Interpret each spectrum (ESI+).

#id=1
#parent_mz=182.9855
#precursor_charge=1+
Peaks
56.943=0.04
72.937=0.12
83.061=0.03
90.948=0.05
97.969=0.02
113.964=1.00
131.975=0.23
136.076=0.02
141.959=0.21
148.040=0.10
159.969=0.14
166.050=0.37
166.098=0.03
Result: Likely inorganic or metal-containing ion. Confidence 0.80. It comes off at 0.5 min.

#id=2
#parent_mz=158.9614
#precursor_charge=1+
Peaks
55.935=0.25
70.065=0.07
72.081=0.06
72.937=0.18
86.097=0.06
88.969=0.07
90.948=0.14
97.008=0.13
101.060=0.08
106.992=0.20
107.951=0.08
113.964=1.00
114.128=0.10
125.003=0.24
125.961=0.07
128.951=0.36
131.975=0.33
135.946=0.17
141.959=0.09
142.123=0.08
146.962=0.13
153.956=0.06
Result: Likely inorganic or metal-containing ion. Confidence 0.80. It comes off at 0.5 min.

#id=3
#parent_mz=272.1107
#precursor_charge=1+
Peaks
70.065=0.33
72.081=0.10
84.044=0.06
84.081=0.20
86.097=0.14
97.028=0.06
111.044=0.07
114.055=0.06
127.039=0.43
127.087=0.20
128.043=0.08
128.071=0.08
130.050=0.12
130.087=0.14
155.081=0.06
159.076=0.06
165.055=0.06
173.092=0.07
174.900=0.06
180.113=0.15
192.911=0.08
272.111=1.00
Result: Ion formula probably C10H19NNaO6+. Another ion of the same compound would help confirm this. Confidence 0.73. It comes off at 0.5 min.
Annotated peaks: m/z 272.111 precursor; m/z 165.055 C9H9O3+ loss of CH10NNaO3; m/z 130.087 C6H12NO2+ loss of C4H7NaO4; m/z 130.050 C5H8NO3+ loss of C5H11NaO3; m/z 128.071 C6H10NO2+ loss of C4H9NaO4; m/z 127.039 C6H7O3+ loss of C4H12NNaO3; m/z 114.055 C5H8NO2+ loss of C5H11NaO4; m/z 111.044 C6H7O2+ loss of C4H12NNaO4; m/z 97.028 C5H5O2+ loss of C5H14NNaO4; m/z 86.097 C5H12N+ loss of C5H7NaO6; m/z 84.081 C5H10N+ loss of C5H9NaO6; m/z 84.044 C4H6NO+ loss of C6H13NaO5; m/z 72.081 C4H10N+; m/z 70.065 C4H8N+

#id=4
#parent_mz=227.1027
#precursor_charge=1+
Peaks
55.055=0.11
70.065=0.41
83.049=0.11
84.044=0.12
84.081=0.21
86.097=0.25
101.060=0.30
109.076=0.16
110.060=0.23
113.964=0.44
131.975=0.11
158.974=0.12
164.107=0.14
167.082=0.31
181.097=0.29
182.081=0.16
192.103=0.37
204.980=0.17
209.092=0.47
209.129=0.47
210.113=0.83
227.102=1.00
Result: Likely formula C10H14N2O4 ([M+H]+, ion C10H15N2O4+). Class: Carboxylic acids and derivatives. Confidence 0.81. It comes off at 0.5 min.
Annotated peaks: m/z 227.102 precursor; m/z 209.092 C10H13N2O3+ loss of H2O; m/z 182.081 C9H12NO3+ loss of CH3NO; m/z 181.097 C9H13N2O2+ loss of CH2O2; m/z 167.082 C8H11N2O2+ loss of C2H4O2; m/z 110.060 C6H8NO+ loss of C4H7NO3; m/z 109.076 C6H9N2+ loss of C4H6O4; m/z 101.060 C5H9O2+ loss of C5H6N2O2; m/z 86.097 C5H12N+ loss of C5H3NO4; m/z 84.081 C5H10N+ loss of C5H5NO4; m/z 84.044 C4H6NO+ loss of C6H9NO3; m/z 83.049 C5H7O+ loss of C5H8N2O3; m/z 70.065 C4H8N+ loss of C6H7NO4; m/z 55.055 C4H7+ loss of C6H8N2O4

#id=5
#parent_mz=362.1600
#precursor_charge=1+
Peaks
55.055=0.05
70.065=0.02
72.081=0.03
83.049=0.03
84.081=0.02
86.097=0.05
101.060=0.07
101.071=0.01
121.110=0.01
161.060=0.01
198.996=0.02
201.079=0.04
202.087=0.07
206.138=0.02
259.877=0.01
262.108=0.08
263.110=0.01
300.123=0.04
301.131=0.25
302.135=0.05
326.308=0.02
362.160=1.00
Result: Tentative formulas, best first: C19H24NO6+ (72% of fragment height). Assuming C19H24NO6+: fragment formulas: 300.123 C17H18NO4+, 262.108 C14H16NO4+, 202.087 C12H12NO2+, 161.060 C10H9O2+, 101.060 C5H9O2+, 83.049 C5H7O+, 55.055 C4H7+. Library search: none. It comes off at 0.5 min.

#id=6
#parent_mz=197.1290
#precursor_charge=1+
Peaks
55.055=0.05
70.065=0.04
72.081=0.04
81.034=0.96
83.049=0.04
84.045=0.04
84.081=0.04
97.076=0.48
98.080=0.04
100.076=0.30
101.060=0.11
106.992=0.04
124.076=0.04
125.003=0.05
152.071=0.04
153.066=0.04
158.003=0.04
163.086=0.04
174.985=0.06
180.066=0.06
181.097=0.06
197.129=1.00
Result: Ion formula probably C10H17N2O2+. Confidence 0.59. It comes off at 0.5 min.
Annotated peaks: m/z 197.129 precursor; m/z 181.097 C9H13N2O2+ loss of CH4; m/z 163.086 C9H11N2O+ loss of CH6O; m/z 153.066 C7H9N2O2+ loss of C3H8; m/z 152.071 C8H10NO2+ loss of C2H7N; m/z 101.060 C5H9O2+ loss of C5H8N2; m/z 100.076 C5H10NO+ loss of C5H7NO; m/z 97.076 C5H9N2+ loss of C5H8O2; m/z 83.049 C5H7O+ loss of C5H10N2O; m/z 81.034 C5H5O+ loss of C5H12N2O; m/z 72.081 C4H10N+ loss of C6H7NO2; m/z 55.055 C4H7+ loss of C6H10N2O2

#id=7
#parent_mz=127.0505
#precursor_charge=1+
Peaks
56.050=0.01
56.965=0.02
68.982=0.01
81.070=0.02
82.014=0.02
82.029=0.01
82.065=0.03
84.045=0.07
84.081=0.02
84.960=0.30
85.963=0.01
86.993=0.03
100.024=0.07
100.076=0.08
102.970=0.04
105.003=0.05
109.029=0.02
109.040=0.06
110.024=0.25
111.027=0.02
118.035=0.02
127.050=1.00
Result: Likely Thymine, Cc1cnc(O)nc1O (C5H6N2O2, [M+H]+). It comes off at 0.5 min.

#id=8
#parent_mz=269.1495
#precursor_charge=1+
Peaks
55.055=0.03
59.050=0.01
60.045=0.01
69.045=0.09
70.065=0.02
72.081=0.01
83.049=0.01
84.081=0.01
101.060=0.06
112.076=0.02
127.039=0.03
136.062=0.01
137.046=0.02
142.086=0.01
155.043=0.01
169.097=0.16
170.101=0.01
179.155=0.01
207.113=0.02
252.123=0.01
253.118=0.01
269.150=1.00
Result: Likely formula C13H20N2O4 ([M+H]+, ion C13H21N2O4+). This scan alone may not settle the call. Confidence 0.72. It comes off at 0.5 min.
Annotated peaks: m/z 269.150 precursor; m/z 253.118 C12H17N2O4+ loss of CH4; m/z 252.123 C13H18NO4+ loss of NH3; m/z 207.113 C11H15N2O2+ loss of C2H6O2; m/z 179.155 C11H19N2+ loss of C2H2O4; m/z 169.097 C8H13N2O2+ loss of C5H8O2; m/z 142.086 C7H12NO2+ loss of C6H9NO2; m/z 127.039 C6H7O3+ loss of C7H14N2O; m/z 112.076 C6H10NO+ loss of C7H11NO3; m/z 101.060 C5H9O2+ loss of C8H12N2O2; m/z 84.081 C5H10N+ loss of C8H11NO4; m/z 83.049 C5H7O+ loss of C8H14N2O3; m/z 72.081 C4H10N+ loss of C9H11NO4; m/z 70.065 C4H8N+ loss of C9H13NO4; m/z 69.045 C3H5N2+; m/z 60.045 C2H6NO+; m/z 59.050 C3H7O+; m/z 55.055 C4H7+

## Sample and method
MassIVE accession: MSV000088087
